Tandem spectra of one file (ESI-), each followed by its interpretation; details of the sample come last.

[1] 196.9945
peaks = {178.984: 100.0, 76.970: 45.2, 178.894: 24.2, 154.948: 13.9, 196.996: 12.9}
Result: Reads as inorganic or metal-containing ion. Confidence 0.80. Retention 14.4 min. CE 77.

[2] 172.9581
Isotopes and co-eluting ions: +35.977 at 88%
peaks = {154.948: (100.0, "C2H3O4S2-"), 76.970: (30.4, "CHO2S-"), 172.958: (5.5, "C2H5O5S2- precursor"), 146.013: 4.5, 82.085: 4.1, 97.003: 4.0}
Result: Composition C2H5O5S2-; not identified further. A better scan would help confirm this. Confidence 0.92. Retention 14.4 min. CE 77.

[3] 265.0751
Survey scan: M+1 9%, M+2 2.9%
peaks = {59.014: (100.0, "C2H3O2-"), 205.060: 25.7, 89.931: 24.3, 91.984: 22.0}
Result: Best ion formula, uncertain: C10H17O6S-. A better scan would help confirm this. Confidence 0.83. Retention 14.5 min. CE 77.

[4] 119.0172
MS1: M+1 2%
peaks = {119.017: (100.0, "C4H7O2S- precursor"), 76.970: (70.0, "CHO2S-"), 60.975: (17.7, "CHOS-"), 59.967: 8.9, 101.007: (6.9, "C4H5OS-"), 77.897: 6.5}
Result: Best ion formula, uncertain: C4H7O2S-. Likely class: Sulfonyls. Confidence 0.51. Retention 14.5 min. CE 77.

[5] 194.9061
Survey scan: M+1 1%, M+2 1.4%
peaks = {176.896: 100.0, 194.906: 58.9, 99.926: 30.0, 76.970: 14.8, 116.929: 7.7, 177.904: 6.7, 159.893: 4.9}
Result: Reads as inorganic or metal-containing ion. Confidence 0.80. Retention 14.5 min. CE 77.

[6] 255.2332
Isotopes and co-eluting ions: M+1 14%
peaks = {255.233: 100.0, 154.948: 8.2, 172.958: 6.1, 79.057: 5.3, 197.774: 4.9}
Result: Composition C16H31O2-; not identified further. A better scan would help confirm this. Retention 14.5 min. CE 77.

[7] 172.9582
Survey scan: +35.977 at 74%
peaks = {154.947: (100.0, "C2H3O4S2-"), 76.970: (29.8, "CHO2S-"), 172.958: (5.9, "C2H5O5S2- precursor"), 136.938: (4.9, "C2HO3S2-"), 59.977: 3.7}
Result: Composition C2H5O5S2-; not identified further. A better scan would help confirm this. Confidence 0.92. Retention 14.5 min. CE 77.

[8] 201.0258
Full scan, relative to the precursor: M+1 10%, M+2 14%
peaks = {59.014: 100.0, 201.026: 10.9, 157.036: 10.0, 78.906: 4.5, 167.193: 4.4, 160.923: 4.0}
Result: Formula candidates: C5H13O4S2- (score 0.33, explains 52%). Retention 14.5 min. CE 77.

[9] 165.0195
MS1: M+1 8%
peaks = {121.030: (100.0, "C7H5O2-"), 51.068: 30.9, 77.036: 28.2, 105.065: 24.0}
Result: Best ion formula, uncertain: C8H5O4-. Confidence 0.68. Retention 14.5 min. CE 77.
Ranked candidates for C8H6O4 [M-H]-: Terephthalic acid, O=C(O)c1ccc(C(=O)O)cc1 (32%); none of these (68%)

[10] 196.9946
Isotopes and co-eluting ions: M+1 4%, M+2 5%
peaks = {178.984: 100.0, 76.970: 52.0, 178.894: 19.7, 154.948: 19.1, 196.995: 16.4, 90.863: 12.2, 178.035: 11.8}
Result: Reads as inorganic or metal-containing ion. Confidence 0.80. Retention 14.5 min. CE 77.

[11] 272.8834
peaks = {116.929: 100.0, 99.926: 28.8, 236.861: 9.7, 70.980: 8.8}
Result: Reads as inorganic or metal-containing ion. A better scan would help confirm this. Confidence 0.78. Retention 14.5 min. CE 77.

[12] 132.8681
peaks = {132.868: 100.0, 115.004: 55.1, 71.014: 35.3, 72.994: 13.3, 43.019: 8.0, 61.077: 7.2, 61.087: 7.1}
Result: Not annotated. The spectrum may be mixed. Retention 14.5 min. CE 77.

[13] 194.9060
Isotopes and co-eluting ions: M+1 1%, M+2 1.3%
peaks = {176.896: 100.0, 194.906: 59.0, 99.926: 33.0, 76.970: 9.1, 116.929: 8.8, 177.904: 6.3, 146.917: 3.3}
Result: Reads as inorganic or metal-containing ion. Confidence 0.80. Retention 14.5 min. CE 77.

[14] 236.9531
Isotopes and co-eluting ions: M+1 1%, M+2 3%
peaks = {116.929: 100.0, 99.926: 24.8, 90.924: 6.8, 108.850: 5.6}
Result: Reads as inorganic or metal-containing ion. Confidence 0.65. Retention 14.5 min. CE 77.

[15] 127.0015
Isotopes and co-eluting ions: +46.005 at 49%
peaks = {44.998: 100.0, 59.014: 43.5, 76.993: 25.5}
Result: Reads as salt cluster ion (C3H4O4Na-). A better scan would help confirm this. Confidence 0.95. Retention 14.5 min. CE 77.

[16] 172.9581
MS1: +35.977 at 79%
peaks = {154.948: (100.0, "C2H3O4S2-"), 76.970: (28.0, "CHO2S-"), 172.959: (7.2, "C2H5O5S2- precursor"), 136.938: (5.4, "C2HO3S2-"), 122.884: 5.0}
Result: Composition C2H5O5S2-; not identified further. A better scan would help confirm this. Confidence 0.92. Retention 14.6 min. CE 77.

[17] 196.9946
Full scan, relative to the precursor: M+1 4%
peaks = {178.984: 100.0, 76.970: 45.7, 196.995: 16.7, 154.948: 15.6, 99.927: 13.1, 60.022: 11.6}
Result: Reads as inorganic or metal-containing ion. A better scan would help confirm this. Confidence 0.78. Retention 14.6 min. CE 77.

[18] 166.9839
peaks = {166.984: (100.0, "C4H7O3S2- precursor"), 148.973: (94.3, "C4H5O2S2-"), 76.970: (76.1, "CHO2S-"), 97.028: 33.8}
Result: Best ion formula, uncertain: C4H7O3S2-. Confidence 0.62. Retention 14.6 min. CE 77.

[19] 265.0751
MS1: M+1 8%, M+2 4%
peaks = {59.014: (100.0, "C2H3O2-"), 96.960: (33.9, "HO4S-"), 108.986: 32.1, 69.977: 29.3}
Result: Best ion formula, uncertain: C10H17O6S-. Confidence 0.57. Retention 14.6 min. CE 77.

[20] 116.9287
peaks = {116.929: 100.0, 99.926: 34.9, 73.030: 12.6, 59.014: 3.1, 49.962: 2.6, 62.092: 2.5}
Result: Unknown. Retention 14.6 min. CE 77.

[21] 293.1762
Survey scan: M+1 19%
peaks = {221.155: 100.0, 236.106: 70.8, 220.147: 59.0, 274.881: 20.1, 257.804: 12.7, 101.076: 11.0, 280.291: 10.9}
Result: Formula candidates: C17H25O4- (score 0.60, explains 64%). Retention 14.6 min. CE 77.

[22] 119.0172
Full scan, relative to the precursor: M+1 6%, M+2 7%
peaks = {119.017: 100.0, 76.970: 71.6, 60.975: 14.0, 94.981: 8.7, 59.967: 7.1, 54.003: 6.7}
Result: Reads as inorganic or metal-containing ion. Confidence 0.80. Retention 14.6 min. CE 77.

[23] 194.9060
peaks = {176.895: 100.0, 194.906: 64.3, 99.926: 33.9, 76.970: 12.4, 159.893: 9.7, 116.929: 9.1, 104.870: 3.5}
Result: Reads as inorganic or metal-containing ion. Confidence 0.80. Retention 14.6 min. CE 77.

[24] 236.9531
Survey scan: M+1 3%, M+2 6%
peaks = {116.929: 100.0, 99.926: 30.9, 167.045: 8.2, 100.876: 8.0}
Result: Reads as inorganic or metal-containing ion. A better scan would help confirm this. Confidence 0.78. Retention 14.6 min. CE 77.

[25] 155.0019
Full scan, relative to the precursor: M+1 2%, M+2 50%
peaks = {76.971: (100.0, "CHO2S-"), 44.912: 48.8, 68.045: 45.5}
Result: Best ion formula, uncertain: C3H7O5S-. Confidence 0.83. Retention 14.6 min. CE 77.
Ranked candidates for C3H8O5S [M-H]-: methyl 2,2-dihydroxyethanesulfonate, COS(=O)(=O)CC(O)O (9%); 2-hydroxypropan-2-yl hydrogen sulfate, CC(C)(O)OS(=O)(=O)O (4%); none of these (87%)

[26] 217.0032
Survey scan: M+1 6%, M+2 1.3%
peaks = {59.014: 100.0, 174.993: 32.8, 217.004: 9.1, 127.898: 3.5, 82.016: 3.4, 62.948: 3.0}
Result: Formula candidates: C4H11O6P2- (score 0.61, explains 74%); C5H5N4O4S- (score 0.16, explains 74%). The first would be C4H12O6P2 as [M-H]-. If C4H11O6P2-: peaks explained: 174.993 C2H9O5P2-, 59.014 C2H3O2-. Losses from the precursor: C2H2O to 174.993. Retention 14.6 min. CE 77.

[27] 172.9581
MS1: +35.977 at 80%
peaks = {154.948: (100.0, "C2H3O4S2-"), 76.970: (30.3, "CHO2S-"), 172.956: 4.1, 91.088: 3.7, 59.959: 3.5}
Result: Composition C2H5O5S2-; not identified further. A better scan would help confirm this. Confidence 0.92. Retention 14.6 min. CE 77.

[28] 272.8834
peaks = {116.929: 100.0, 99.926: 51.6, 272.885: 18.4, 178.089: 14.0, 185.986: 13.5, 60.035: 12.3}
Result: Reads as inorganic or metal-containing ion. Confidence 0.65. Retention 14.6 min. CE 77.

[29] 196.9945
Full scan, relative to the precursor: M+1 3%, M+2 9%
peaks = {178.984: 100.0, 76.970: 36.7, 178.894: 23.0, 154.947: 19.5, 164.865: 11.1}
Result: Reads as inorganic or metal-containing ion. Confidence 0.80. Retention 14.6 min. CE 77.

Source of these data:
MS platform: Thermo Orbitrap Exploris 240
Run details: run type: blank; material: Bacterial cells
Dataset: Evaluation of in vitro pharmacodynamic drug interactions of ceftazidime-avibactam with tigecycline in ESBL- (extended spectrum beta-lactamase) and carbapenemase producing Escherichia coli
